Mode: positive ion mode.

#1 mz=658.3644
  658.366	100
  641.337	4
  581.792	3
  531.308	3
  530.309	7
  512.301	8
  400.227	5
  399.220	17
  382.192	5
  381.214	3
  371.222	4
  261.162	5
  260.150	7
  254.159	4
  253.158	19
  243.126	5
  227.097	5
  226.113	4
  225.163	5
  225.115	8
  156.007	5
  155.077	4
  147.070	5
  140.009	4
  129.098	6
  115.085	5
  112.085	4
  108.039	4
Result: Losses from the precursor: NH3 to 641.337. Formula: undetermined. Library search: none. RT 216 s.

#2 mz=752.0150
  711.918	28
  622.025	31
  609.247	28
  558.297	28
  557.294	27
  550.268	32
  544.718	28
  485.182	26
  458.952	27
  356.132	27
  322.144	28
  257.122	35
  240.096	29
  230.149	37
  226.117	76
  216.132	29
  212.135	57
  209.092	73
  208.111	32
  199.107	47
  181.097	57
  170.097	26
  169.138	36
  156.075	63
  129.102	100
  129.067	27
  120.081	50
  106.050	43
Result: Fragments with one fitting formula: 120.081 C8H10N+, 106.050 C3H8NO3+. Formula: undetermined. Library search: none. RT 224 s.

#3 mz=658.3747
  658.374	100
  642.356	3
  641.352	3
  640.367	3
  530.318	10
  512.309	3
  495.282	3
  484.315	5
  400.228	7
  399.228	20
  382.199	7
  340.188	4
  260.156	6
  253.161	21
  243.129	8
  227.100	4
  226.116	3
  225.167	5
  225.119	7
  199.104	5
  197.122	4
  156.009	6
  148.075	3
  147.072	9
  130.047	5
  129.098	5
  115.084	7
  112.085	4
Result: Losses from the precursor: NH3 to 641.352, H2O to 640.367. Formula: undetermined. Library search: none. RT 217 s.

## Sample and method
Species: Homo sapiens
Mass spectrometer: maXis
Material: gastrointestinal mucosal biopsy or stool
Method: aqueous extract, maXis
Study: Human dataset
Repository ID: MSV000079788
